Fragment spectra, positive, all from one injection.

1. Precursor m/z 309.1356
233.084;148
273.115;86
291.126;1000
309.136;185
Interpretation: Likely formula C16H21ClN2O2 ([M+H]+, ion C16H22ClN2O2+). Confidence 0.90. Retention 4.5 min.
Annotated peaks: 233.084 C13H14ClN2+ (loss of C3H8O2); 273.115 C16H18ClN2+ (loss of 2 H2O); 291.126 C16H20ClN2O+ (loss of H2O); 309.136 C16H22ClN2O2+ precursor

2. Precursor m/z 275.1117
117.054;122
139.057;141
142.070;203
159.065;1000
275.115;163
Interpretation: Tentative composition C12H19O7+. Confidence 0.68. Retention 4.0 min.
Structure candidates for C12H18O7 [M+H]+, most likely first: 0.11 2,3-diacetyloxypropyl 4-oxopentanoate, CC(=O)CCC(=O)OCC(COC(C)=O)OC(C)=O; 0.05 CC(=O)CCC(=O)OC(COC(C)=O)COC(C)=O (in silico); 0.84 none of these
Annotated peaks: 117.054 C5H9O3+ (loss of C7H10O4); 159.065 C7H11O4+ (loss of C5H8O3); 275.115 C12H19O7+ precursor

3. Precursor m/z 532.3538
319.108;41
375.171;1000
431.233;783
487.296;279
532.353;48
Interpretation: Candidate ion formulas, none certain: C31H51NO4P+ (score 0.74, explains 100%). The first would be C31H50NO4P as [M+H]+. If C31H51NO4P+: assigned ions: 487.296 C29H44O4P+, 431.233 C25H36O4P+, 375.171 C21H28O4P+, 319.108 C17H20O4P+. Neutral losses: C2H7N to 487.296. Retention 3.0 min.

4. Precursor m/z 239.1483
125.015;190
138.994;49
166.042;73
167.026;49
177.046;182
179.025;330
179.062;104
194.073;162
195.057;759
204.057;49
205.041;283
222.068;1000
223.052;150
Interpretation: The ion is C10H23O6+. A better scan would help confirm this. Much of the strong signal is not assigned to this ion. Retention 3.9 min.

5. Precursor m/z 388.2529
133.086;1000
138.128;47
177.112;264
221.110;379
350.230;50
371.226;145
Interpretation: Neutral losses: NH3 to 371.226. Fragments with one fitting formula: 133.086 C6H13O3+. Retention 4.0 min.

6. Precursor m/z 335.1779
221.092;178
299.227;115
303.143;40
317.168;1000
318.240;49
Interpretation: Tentative composition C18H27N2O2S+. Confidence 0.55. Retention 4.4 min.
Annotated peaks: 317.168 C18H25N2OS+ (loss of H2O)

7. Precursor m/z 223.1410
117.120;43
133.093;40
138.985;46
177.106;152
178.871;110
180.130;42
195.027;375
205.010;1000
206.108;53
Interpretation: The ion is C10H20N2NaO2+. Another ion of the same compound would help confirm this. Much of the strong signal is not assigned to this ion. Retention 4.0 min.

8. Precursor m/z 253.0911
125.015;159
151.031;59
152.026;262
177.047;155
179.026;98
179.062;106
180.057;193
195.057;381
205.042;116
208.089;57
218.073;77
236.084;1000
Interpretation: Probably not a sample metabolite as such: calcium adduct ion, CaC10H19N3S+. Confidence 0.63. Retention 4.2 min.

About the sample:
Organism: Mus musculus
Instrument: LTQ Orbitrap Velos
Strain: C57BL/6J
Treatment: mock (PBS)
Material: brain cortex
Method: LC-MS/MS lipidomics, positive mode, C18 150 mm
Extract: MPLEx chloroform/methanol, lipid phase
Time: 1 days
Title: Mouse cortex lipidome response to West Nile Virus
